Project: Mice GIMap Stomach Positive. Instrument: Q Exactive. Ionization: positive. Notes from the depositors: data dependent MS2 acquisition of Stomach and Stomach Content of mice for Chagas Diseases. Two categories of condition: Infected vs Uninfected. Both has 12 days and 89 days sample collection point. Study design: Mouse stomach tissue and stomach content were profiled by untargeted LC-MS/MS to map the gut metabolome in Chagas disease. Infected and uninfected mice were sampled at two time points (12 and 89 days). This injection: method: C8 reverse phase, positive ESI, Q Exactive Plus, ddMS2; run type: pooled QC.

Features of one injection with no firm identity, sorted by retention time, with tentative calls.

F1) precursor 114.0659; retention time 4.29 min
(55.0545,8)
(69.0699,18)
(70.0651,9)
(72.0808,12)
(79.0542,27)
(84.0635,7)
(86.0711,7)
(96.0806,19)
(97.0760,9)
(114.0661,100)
The ion is C4H8N3O+. Possibly formed in the source.

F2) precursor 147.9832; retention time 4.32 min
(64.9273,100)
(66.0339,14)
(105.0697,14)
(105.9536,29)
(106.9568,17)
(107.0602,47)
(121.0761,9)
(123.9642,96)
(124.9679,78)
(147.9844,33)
Reads as inorganic or metal-containing ion. (p = 0.80)

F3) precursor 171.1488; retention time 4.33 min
(55.0545,16) (C4H7+)
(72.0443,84) (C3H6NO+)
(72.0808,4) (C4H10N+)
(83.0854,20) (C6H11+)
(89.0708,80) (C3H9N2O+)
(94.0605,6)
(100.1119,21) (C6H14N+)
(113.1072,14) (C6H13N2+)
(154.1336,6)
(171.1488,100) (C9H19N2O+ (precursor))
Ion C9H19N2O+, likely [M+H]+ of C9H18N2O; structure open. (p = 0.88).
Possible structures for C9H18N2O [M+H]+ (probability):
3-Cyclohexyl-1,1-dimethylurea, CN(C)C(=O)NC1CCCCC1 (27%)
other (73%)

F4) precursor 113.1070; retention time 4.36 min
(54.0341,21) (C3H4N+)
(60.0445,5)
(69.0335,25)
(70.0287,6)
(70.0651,16) (C4H8N+)
(81.0446,12)
(83.0602,100) (C4H7N2+)
(95.0601,5)
(96.0806,18) (C6H10N+)
(113.1070,18) (C6H13N2+ (precursor))
Ion C6H13N2+, likely [M+H]+ of C6H12N2; structure open. (p = 0.88)

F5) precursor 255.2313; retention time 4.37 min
(55.0545,28) (C4H7+)
(57.0701,50) (C4H9+)
(69.0699,30) (C5H9+)
(71.0854,23) (C5H11+)
(81.0697,28) (C6H9+)
(83.0854,31) (C6H11+)
(93.0697,18) (C7H9+)
(95.0854,22) (C7H11+)
(130.1589,100)
(219.2107,20) (C16H27+)
The ion is C16H31O2+. (p = 1.00)

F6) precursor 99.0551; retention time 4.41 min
(56.0497,32) (C3H6N+)
(57.0449,6) (C2H5N2+)
(58.0289,13) (C2H4NO+)
(58.0653,15)
(70.0651,3)
(71.0604,4) (C3H7N2+)
(72.0443,10) (C3H6NO+)
(81.0446,6) (C4H5N2+)
(82.0650,50)
(99.0552,100) (C4H7N2O+ (precursor))
Ion C4H7N2O+, likely [M+H]+ of C4H6N2O; structure open. (p = 0.87)

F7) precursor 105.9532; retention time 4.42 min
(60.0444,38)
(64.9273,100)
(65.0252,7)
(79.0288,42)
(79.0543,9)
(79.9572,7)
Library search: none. Formula: undetermined.

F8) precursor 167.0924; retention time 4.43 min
(56.0497,14) (C3H6N+)
(59.0606,16) (C2H7N2+)
(85.0759,12) (C4H9N2+)
(109.0759,30) (C6H9N2+)
(111.0914,12) (C6H11N2+)
(124.0868,17) (C6H10N3+)
(125.0820,100) (C5H9N4+)
(126.1024,14)
(150.1023,33)
(167.0920,15) (C7H11N4O+ (precursor))
Ion C7H11N4O+, likely [M+H]+ of C7H10N4O; structure open. Likely class: Organonitrogen compounds. (p = 0.89).
Possible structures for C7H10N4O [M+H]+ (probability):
CC(=O)Nc1nc(C)nc(C)n1 (in silico) (9%)
CC(=O)Nc1nnc(C)c(C)n1 (in silico) (5%)
N-(4-amino-2-methylpyrimidin-5-yl)acetamide, CC(=O)Nc1cnc(C)nc1N (4%)
other (82%)

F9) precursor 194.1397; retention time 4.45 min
(70.0651,29) (C4H8N+)
(110.0711,34) (C5H8N3+)
(111.0915,47) (C6H11N2+)
(112.0867,49) (C5H10N3+)
(135.0438,58)
(136.0867,69) (C7H10N3+)
(151.0975,38) (C7H11N4+)
(153.1131,55) (C7H13N4+)
(177.1129,31)
(194.1398,100) (C9H16N5+ (precursor))
Best ion formula, uncertain: C9H16N5+. (p = 0.83)

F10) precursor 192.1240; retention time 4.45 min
(105.9536,23)
(109.0759,28) (C6H9N2+)
(110.0711,46) (C5H8N3+)
(111.0789,24)
(123.9642,75)
(146.9801,45)
(150.1024,26) (C8H12N3+)
(151.0975,43) (C7H11N4+)
(175.0974,26) (C9H11N4+)
(192.1243,100) (C9H14N5+ (precursor))
Best ion formula, uncertain: C9H14N5+. (p = 0.57)

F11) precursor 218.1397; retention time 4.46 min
(70.0649,20) (C4H8N+)
(81.0445,21) (C4H5N2+)
(95.0601,21) (C5H7N2+)
(110.0712,12) (C5H8N3+)
(136.0865,23) (C7H10N3+)
(160.0866,19) (C9H10N3+)
(175.0975,26) (C9H11N4+)
(177.1131,33)
(180.0768,43)
(218.1402,100) (C11H16N5+ (precursor))
The ion is C11H16N5+. Another ion of the same compound would help confirm this. (p = 0.98)

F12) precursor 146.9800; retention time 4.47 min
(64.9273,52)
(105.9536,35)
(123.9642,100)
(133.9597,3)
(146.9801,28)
Reads as inorganic or metal-containing ion. (p = 0.80)

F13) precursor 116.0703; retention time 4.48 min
(56.0497,4) (C3H6N+)
(58.0652,3)
(70.0651,100) (C4H8N+ pyrrolinium (proline/pyrrolidine immonium))
(71.0491,3)
(71.0603,6)
(72.0807,9) (C4H10N+)
(74.0599,4)
(88.0755,6) (C4H10NO+)
(98.0963,17)
(116.0705,19) (C5H10NO2+ (precursor))
[M+H]+ of C5H9NO2, probably Proline, O=C(O)C1CCCN1. (p = 0.81).
Possible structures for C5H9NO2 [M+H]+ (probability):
Proline, O=C(O)C1CCCN1 (81%)
other (19%)

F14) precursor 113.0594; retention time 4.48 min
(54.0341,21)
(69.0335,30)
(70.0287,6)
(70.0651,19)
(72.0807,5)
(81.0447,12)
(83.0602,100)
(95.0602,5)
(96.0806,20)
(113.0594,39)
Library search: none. Formula: undetermined. Fragments with one fitting formula: 83.0602 C4H7N2+, 81.0447 C4H5N2+, 70.0287 C3H4NO+, 69.0335 C4H5O+, 54.0341 C3H4N+.

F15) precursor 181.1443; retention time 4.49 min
(70.0651,46) (C4H8N+)
(97.0758,52) (C5H9N2+)
(99.0552,46)
(116.9718,68)
(123.0914,64) (C7H11N2+)
(138.1023,61) (C7H12N3+)
(139.0976,49) (C6H11N4+)
(139.9876,60)
(164.1178,56) (C9H14N3+)
(181.1445,100) (C9H17N4+ (precursor))
Best ion formula, uncertain: C9H17N4+. (p = 0.88)

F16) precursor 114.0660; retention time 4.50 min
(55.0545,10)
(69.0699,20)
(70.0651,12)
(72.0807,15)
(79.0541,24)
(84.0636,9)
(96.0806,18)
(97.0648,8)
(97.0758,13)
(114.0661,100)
The ion is C4H8N3O+.

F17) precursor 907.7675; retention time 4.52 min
(67.0543,20) (C5H7+)
(69.0699,13) (C5H9+)
(81.0698,21) (C6H9+)
(83.0855,10) (C6H11+)
(93.0698,13) (C7H9+)
(95.0854,18) (C7H11+)
(109.1009,9) (C8H13+)
(606.5522,8)
(625.5149,17) (C39H70NaO4+)
(907.7701,100) (C57H104NaO6+ (precursor))
Ion C57H104NaO6+, likely [M+Na]+ of C57H104O6; structure open. (p = 0.94)

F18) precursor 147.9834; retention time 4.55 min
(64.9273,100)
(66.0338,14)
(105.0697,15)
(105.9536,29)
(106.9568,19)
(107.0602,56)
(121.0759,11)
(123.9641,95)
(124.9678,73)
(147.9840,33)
Reads as inorganic or metal-containing ion. This scan alone may not settle the call. (p = 0.78)

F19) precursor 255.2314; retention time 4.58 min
(55.0545,23) (C4H7+)
(57.0700,45) (C4H9+)
(67.0542,17) (C5H7+)
(69.0698,35) (C5H9+)
(81.0698,20) (C6H9+)
(83.0855,25) (C6H11+)
(95.0853,20) (C7H11+)
(107.0855,16) (C8H11+)
(109.1009,17) (C8H13+)
(130.1588,100)
The ion is C16H31O2+. (p = 1.00)

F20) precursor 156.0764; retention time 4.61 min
(56.0497,18) (C3H6N+)
(69.0447,58) (C3H5N2+)
(70.0651,17) (C4H8N+)
(72.0807,18) (C4H10N+)
(97.0759,19) (C5H9N2+)
(98.0964,34)
(110.0712,100) (C5H8N3+ histidine immonium)
(111.0914,16)
(114.0660,26) (C4H8N3O+)
(156.0778,17) (C6H10N3O2+ (precursor))
[M+H]+ of C6H9N3O2, probably histidine, NC(Cc1c[nH]cn1)C(=O)O. (p = 0.71).
Possible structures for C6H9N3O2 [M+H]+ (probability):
histidine, NC(Cc1c[nH]cn1)C(=O)O (71%)
other (29%)

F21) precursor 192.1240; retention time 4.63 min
(109.0759,28) (C6H9N2+)
(110.0711,45) (C5H8N3+)
(111.0790,24)
(123.9642,59)
(146.9799,37)
(149.0817,23) (C7H9N4+)
(150.1024,22) (C8H12N3+)
(151.0975,44) (C7H11N4+)
(175.0973,22) (C9H11N4+)
(192.1242,100) (C9H14N5+ (precursor))
Best ion formula, uncertain: C9H14N5+. (p = 0.57)

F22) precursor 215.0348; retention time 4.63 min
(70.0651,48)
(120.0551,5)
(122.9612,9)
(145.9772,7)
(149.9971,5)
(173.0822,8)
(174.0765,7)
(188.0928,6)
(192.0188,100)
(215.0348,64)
Reads as iron adduct ion (FeC6H13N3O2+). (p = 0.89)

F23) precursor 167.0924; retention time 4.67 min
(56.0497,12) (C3H6N+)
(59.0606,17) (C2H7N2+)
(68.0495,12) (C4H6N+)
(109.0759,34) (C6H9N2+)
(111.0915,13) (C6H11N2+)
(124.0868,18) (C6H10N3+)
(125.0820,100) (C5H9N4+)
(126.1023,15)
(150.1023,36)
(167.0920,16) (C7H11N4O+ (precursor))
Ion C7H11N4O+, likely [M+H]+ of C7H10N4O; structure open. (p = 0.88).
Possible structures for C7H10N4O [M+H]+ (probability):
CC(=O)Nc1nc(C)nc(C)n1 (in silico) (9%)
CC(=O)Nc1nnc(C)c(C)n1 (in silico) (5%)
N-(4-amino-2-methylpyrimidin-5-yl)acetamide, CC(=O)Nc1cnc(C)nc1N (4%)
other (82%)

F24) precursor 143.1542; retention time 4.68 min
(55.0544,42) (C4H7+)
(56.0496,52) (C3H6N+)
(69.0334,14)
(69.0698,19) (C5H9+)
(70.0649,14) (C4H8N+)
(70.0730,17)
(72.0806,45) (C4H10N+)
(100.1120,100) (C6H14N+)
(101.0706,16)
(118.9670,15)
Ion C8H19N2+, likely [M+H]+ of C8H18N2; structure open. (p = 0.84)

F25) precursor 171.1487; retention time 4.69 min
(55.0545,16) (C4H7+)
(72.0443,85) (C3H6NO+)
(83.0854,23) (C6H11+)
(89.0708,81) (C3H9N2O+)
(93.0576,4)
(94.0605,4)
(100.1119,7) (C6H14N+)
(113.1071,9) (C6H13N2+)
(154.1335,4)
(171.1488,100) (C9H19N2O+ (precursor))
Ion C9H19N2O+, likely [M+H]+ of C9H18N2O; structure open. (p = 0.89).
Possible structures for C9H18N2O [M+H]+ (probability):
3-Cyclohexyl-1,1-dimethylurea, CN(C)C(=O)NC1CCCCC1 (28%)
other (72%)

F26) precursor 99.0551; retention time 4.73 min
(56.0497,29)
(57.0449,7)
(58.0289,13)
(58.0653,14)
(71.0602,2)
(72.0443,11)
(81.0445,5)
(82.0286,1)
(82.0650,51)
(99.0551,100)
Ion C4H7N2O+, likely [M+H]+ of C4H6N2O; structure open.

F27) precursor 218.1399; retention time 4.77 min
(95.0602,24) (C5H7N2+)
(97.0761,25) (C5H9N2+)
(109.0757,32) (C6H9N2+)
(134.0712,22) (C7H8N3+)
(136.0867,29) (C7H10N3+)
(175.0976,29) (C9H11N4+)
(177.1134,31)
(180.0766,44)
(195.0201,22)
(218.1398,100) (C11H16N5+ (precursor))
Best ion formula, uncertain: C11H16N5+. This scan alone may not settle the call. (p = 0.90)

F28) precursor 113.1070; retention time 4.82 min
(54.0341,22) (C3H4N+)
(60.0446,5)
(69.0335,25)
(70.0288,6)
(70.0651,13) (C4H8N+)
(81.0447,13)
(83.0603,100) (C4H7N2+)
(95.0602,4)
(96.0806,13) (C6H10N+)
(113.1071,13) (C6H13N2+ (precursor))
Ion C6H13N2+, likely [M+H]+ of C6H12N2; structure open. (p = 0.88)

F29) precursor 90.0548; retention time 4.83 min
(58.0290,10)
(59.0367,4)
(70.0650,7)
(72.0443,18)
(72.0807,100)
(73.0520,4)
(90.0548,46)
Best ion formula, uncertain: C3H8NO2+.

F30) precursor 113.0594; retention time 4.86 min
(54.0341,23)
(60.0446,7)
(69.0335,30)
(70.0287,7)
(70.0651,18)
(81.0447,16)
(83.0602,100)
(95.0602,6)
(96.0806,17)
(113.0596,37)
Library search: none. Formula: undetermined. Fragments with one fitting formula: 83.0602 C4H7N2+, 81.0447 C4H5N2+, 70.0287 C3H4NO+, 69.0335 C4H5O+, 54.0341 C3H4N+.

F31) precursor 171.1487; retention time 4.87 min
(55.0545,16) (C4H7+)
(72.0443,90) (C3H6NO+)
(83.0854,21) (C6H11+)
(89.0708,82) (C3H9N2O+)
(93.0575,4)
(94.0603,4)
(100.1119,6) (C6H14N+)
(113.1071,9) (C6H13N2+)
(154.1336,4)
(171.1488,100) (C9H19N2O+ (precursor))
Ion C9H19N2O+, likely [M+H]+ of C9H18N2O; structure open. (p = 0.89).
Possible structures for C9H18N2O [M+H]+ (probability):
3-Cyclohexyl-1,1-dimethylurea, CN(C)C(=O)NC1CCCCC1 (28%)
other (72%)

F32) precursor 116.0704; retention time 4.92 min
(56.0496,4)
(58.0653,4) (C3H8N+)
(70.0651,100) (C4H8N+ pyrrolinium (proline/pyrrolidine immonium))
(71.0603,4)
(72.0808,7) (C4H10N+)
(73.0758,2)
(74.0599,6) (C3H8NO+)
(88.0754,8) (C4H10NO+)
(98.0962,5)
(116.0704,16) (C5H10NO2+ (precursor))
[M+H]+ of C5H9NO2, probably Proline, O=C(O)C1CCCN1. Likely class: Carboxylic acids and derivatives. (p = 0.81).
Possible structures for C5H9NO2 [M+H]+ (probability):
Proline, O=C(O)C1CCCN1 (81%)
other (19%)

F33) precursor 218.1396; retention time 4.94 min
(81.0446,21) (C4H5N2+)
(95.0603,26) (C5H7N2+)
(110.0708,21) (C5H8N3+)
(122.0709,23) (C6H8N3+)
(134.0709,19) (C7H8N3+)
(136.0869,23) (C7H10N3+)
(175.0975,21) (C9H11N4+)
(177.1132,27)
(180.0766,34)
(218.1399,100) (C11H16N5+ (precursor))
The ion is C11H16N5+. This scan alone may not settle the call. (p = 0.93)

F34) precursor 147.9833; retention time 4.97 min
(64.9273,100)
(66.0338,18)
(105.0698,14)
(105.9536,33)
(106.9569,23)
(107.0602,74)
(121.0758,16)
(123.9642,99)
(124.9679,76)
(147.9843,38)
Reads as inorganic or metal-containing ion. This scan alone may not settle the call. (p = 0.78)
